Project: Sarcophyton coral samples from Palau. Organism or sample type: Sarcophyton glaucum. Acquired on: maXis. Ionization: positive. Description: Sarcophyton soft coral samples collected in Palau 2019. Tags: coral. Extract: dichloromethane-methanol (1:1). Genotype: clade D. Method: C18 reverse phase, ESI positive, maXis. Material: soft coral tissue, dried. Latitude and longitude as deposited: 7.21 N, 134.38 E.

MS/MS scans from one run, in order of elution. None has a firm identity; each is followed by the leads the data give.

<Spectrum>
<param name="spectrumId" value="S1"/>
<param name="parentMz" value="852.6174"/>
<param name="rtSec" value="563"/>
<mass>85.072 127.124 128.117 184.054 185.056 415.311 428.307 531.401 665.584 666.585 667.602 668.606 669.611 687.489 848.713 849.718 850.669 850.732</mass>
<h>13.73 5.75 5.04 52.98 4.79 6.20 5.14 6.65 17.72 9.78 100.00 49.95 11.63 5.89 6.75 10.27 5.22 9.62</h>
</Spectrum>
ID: Ion formula probably C48H87NO9P+.

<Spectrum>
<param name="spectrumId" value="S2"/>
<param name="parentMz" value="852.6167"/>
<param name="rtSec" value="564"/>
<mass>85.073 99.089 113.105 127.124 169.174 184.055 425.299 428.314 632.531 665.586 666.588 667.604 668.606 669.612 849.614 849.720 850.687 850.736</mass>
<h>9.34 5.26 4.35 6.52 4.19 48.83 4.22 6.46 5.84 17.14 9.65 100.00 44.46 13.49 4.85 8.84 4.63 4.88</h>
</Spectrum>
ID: Ion formula probably C48H87NO9P+.
Peak assignments: m/z 428.314 C20H47NO6P+; m/z 667.604 C45H79O3+

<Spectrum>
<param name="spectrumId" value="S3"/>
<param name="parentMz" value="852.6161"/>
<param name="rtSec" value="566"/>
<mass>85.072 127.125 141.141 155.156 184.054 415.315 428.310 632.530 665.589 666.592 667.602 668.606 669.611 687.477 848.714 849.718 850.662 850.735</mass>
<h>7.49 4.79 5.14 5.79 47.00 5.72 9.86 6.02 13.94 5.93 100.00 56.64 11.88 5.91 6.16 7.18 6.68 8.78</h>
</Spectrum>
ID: Ion formula probably C48H87NO9P+.

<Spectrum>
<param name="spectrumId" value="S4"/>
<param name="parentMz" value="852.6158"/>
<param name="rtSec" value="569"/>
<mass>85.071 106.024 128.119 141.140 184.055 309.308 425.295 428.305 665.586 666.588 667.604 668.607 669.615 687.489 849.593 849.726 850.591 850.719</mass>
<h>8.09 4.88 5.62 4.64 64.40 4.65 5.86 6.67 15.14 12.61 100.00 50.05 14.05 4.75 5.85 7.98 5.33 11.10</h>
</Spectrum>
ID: Ion formula probably C48H87NO9P+.

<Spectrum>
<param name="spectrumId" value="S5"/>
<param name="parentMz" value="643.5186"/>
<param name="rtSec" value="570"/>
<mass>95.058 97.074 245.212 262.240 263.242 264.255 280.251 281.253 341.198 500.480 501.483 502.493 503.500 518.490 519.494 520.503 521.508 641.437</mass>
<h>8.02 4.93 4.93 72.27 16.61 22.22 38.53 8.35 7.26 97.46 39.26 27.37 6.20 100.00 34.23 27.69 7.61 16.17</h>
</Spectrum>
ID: Ion formula probably C36H72N2O5P+. Another ion of the same compound would help confirm this.

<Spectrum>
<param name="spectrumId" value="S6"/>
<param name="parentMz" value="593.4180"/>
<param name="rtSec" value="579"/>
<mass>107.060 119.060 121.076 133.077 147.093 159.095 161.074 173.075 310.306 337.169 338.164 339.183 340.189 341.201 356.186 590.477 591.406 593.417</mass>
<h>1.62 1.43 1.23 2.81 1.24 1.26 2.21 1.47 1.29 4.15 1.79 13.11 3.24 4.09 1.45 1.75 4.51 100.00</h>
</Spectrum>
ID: Low-mass fragments fit 119.060 C7H7N2+.

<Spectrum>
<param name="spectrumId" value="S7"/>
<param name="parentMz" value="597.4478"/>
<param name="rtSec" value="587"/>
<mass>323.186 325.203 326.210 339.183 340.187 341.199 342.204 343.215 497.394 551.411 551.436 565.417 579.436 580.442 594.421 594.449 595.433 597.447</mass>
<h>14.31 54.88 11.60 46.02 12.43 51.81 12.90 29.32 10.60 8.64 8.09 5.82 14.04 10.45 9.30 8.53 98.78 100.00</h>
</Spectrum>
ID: Candidate ion formulas, none certain: C33H61N2O7+ (score 0.80, explains 50%). Top candidate: [M+H]+ of C33H60N2O7. If C33H61N2O7+: peaks explained: 579.436 C33H59N2O6+, 497.394 C28H53N2O5+, 323.186 C18H27O5+. Losses from the precursor: H2O to 579.436.

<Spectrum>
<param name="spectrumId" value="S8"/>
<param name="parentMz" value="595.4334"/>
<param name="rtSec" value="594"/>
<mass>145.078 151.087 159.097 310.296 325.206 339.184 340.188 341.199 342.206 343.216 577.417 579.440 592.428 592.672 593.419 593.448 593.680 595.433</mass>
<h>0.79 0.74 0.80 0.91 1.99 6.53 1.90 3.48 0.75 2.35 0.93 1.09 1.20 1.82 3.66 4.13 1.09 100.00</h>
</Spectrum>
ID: Low-mass fragments fit 151.087 C8H11N2O+.

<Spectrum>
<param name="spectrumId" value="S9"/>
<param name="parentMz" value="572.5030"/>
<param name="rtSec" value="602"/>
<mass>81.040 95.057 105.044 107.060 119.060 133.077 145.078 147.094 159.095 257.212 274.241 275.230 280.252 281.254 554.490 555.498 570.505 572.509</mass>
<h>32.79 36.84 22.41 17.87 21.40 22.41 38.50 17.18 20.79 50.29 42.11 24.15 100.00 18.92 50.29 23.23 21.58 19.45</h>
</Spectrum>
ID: Low-mass fragments fit 119.060 C7H7N2+, 107.060 C6H7N2+.

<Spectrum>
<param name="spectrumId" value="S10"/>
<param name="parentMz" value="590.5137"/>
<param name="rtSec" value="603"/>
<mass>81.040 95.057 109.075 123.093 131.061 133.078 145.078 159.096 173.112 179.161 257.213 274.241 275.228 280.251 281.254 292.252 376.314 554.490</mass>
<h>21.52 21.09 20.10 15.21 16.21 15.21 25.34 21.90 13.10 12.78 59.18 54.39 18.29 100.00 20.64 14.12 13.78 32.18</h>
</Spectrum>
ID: Losses from the precursor: 2 H2O to 554.490.

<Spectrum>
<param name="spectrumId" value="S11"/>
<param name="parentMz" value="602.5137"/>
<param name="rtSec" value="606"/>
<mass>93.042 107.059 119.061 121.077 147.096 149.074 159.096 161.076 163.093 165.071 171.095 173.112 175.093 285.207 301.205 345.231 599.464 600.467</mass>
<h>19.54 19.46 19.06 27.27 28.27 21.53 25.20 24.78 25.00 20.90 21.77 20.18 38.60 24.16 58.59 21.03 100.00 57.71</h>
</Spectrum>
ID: Not annotated.

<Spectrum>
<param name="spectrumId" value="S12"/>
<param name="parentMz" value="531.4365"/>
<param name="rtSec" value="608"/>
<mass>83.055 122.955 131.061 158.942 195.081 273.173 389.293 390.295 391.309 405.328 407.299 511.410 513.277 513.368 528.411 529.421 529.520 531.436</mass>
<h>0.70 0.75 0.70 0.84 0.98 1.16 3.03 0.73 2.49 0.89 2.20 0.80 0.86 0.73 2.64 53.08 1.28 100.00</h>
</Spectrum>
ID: Candidate ion formulas, none certain: C29H59N2O6+ (score 0.09, explains 43%).

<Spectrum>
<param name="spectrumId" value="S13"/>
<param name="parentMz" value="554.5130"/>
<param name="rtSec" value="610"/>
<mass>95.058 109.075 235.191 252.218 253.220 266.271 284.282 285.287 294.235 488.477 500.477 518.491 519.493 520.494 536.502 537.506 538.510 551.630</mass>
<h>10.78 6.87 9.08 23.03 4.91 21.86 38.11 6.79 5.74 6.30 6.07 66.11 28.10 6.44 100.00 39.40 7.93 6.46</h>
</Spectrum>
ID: Losses from the precursor: H2O to 536.502, 2 H2O to 518.491.

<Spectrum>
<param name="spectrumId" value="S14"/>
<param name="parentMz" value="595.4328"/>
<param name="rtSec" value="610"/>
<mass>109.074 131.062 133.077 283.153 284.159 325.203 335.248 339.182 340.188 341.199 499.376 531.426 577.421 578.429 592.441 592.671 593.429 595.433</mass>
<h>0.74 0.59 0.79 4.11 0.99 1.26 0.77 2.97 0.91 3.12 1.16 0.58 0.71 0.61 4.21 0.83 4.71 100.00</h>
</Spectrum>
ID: Losses from the precursor: H2O to 577.421.

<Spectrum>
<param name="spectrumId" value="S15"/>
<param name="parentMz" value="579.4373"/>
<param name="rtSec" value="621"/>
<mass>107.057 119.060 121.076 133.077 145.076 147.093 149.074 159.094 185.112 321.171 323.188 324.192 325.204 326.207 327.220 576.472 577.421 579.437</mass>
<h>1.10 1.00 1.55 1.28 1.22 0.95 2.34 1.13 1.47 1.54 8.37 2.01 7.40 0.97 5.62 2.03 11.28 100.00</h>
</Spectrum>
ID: Low-mass fragments fit 119.060 C7H7N2+.
